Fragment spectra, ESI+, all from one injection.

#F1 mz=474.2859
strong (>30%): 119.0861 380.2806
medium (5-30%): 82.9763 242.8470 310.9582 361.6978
By mass alone: 119.0861 C9H11+. Tentative formulas, best first: C27H40NO6+, score 0.27. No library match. Observed at 239 s. Energy setting: 25.

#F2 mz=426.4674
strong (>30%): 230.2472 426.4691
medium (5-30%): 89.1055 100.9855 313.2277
The ion is C28H60NO+. A better scan would help confirm this. Observed at 243 s. Energy setting: 25.

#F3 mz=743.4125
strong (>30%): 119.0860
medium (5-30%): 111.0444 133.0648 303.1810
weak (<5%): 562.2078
By mass alone: 119.0860 C9H11+, 111.0444 C6H7O2+. Tentative formulas, best first: C32H65N4O11P2+, score 0.33. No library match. Observed at 254 s. Energy setting: 25.

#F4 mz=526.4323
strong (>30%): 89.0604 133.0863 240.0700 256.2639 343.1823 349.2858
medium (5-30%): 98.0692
The ion is C27H60NO8+. Class: Organooxygen compounds. A better scan would help confirm this. Observed at 275 s. Energy setting: 25.
Peak formulas, by exact mass: m/z 256.2639 C16H34NO+

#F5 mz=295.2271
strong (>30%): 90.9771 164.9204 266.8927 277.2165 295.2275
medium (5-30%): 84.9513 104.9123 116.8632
Tentative composition C18H31O3+. A better scan would help confirm this. Much of the strong signal is not assigned to this ion. The spectrum may be mixed. Observed at 277 s. Energy setting: 25.

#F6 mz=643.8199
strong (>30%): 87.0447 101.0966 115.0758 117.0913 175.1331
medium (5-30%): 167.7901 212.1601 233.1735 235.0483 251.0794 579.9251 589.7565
By mass alone: 117.0913 C6H13O2+, 115.0758 C6H11O2+, 101.0966 C6H13O+, 87.0447 C4H7O2+. Formula: undetermined. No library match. The spectrum may be mixed. Observed at 280 s. Energy setting: 25.

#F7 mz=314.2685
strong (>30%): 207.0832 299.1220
Tentative composition C18H36NO3+. This ion alone may not settle the call. Observed at 286 s. Energy setting: 25.

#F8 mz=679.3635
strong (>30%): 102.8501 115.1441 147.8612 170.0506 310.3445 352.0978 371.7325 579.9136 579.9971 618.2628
Tentative composition C35H57N2O7P2+. This ion alone may not settle the call. Much of the strong signal is not assigned to this ion. Observed at 291 s. Energy setting: 25.

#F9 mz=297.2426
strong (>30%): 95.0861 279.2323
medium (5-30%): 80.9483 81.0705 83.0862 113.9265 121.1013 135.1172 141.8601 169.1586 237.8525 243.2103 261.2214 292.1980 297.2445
The ion is C18H33O3+. Observed at 296 s. Energy setting: 25.

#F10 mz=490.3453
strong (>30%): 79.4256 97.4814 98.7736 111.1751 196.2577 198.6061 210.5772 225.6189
Tentative composition C29H49NO3P+. This ion alone may not settle the call. Much of the strong signal is not assigned to this ion. Observed at 298 s. Energy setting: 25.

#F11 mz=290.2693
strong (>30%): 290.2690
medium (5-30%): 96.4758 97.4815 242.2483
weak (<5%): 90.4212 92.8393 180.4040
Tentative composition C16H36NO3+. A better scan would help confirm this. Observed at 304 s. Energy setting: 25.

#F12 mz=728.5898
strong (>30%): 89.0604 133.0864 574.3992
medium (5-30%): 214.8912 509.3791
Tentative composition C38H82NO11+. Observed at 309 s. Energy setting: 25.
Candidates for C38H78O11 [M+NH4]+, with the chance of each: CCCCCCCCCCCCCCCCCCOCCOCCOCCOCCOCCOCCOCCOCCOCCOCCO, p=0.37; other, p=0.63

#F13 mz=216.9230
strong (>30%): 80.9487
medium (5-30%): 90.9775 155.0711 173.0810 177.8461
Probably not a sample metabolite as such: salt cluster ion, C2H2O4ClNa4+. Observed at 317 s. Energy setting: 25.

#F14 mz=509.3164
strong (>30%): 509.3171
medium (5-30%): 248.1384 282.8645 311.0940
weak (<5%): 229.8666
The ion is C30H47NaO3P+. This ion alone may not settle the call. Observed at 331 s. Energy setting: 25.

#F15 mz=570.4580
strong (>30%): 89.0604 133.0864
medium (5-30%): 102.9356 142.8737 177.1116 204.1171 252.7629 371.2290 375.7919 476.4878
Ion C29H64NO9+, likely [M+NH4]+ of C29H60O9; structure open. Class: Organooxygen compounds. A better scan would help confirm this. Observed at 333 s. Energy setting: 25.
Peak formulas, by exact mass: m/z 371.2290 C16H35O9+; m/z 133.0864 C6H13O3+; m/z 89.0604 C4H9O2+
Candidates for C29H60O9 [M+NH4]+, with the chance of each: CCCCCCCCCCCCCOCCOCCOCCOCCOCCOCCOCCOCCO, p=0.29; CC(C)CCCCCCCCCCOCCOCCOCCOCCOCCOCCOCCOCCO, p=0.04; CCCCCCCCCCCCOCC(C)OCCOCCOCCOCCOCCOCCOCCO, p=0.03; other, p=0.64

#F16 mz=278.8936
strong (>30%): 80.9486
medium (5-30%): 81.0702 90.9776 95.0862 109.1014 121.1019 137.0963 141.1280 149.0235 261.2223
Likely inorganic or metal-containing ion. A better scan would help confirm this. The spectrum may be mixed. Observed at 348 s. Energy setting: 25.

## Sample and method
Organism or sample type: Homo sapiens
MS platform: Thermo Q Exactive Orbitrap
Run details: a blank or control run
This injection: method: positive ion mode; material: renal cancer cells; extract: methanol-chloroform lipid extraction; strain: RCC4; medium: DMEM with 10% fetal bovine serum; genotype: control shRNA (shNC)
Study: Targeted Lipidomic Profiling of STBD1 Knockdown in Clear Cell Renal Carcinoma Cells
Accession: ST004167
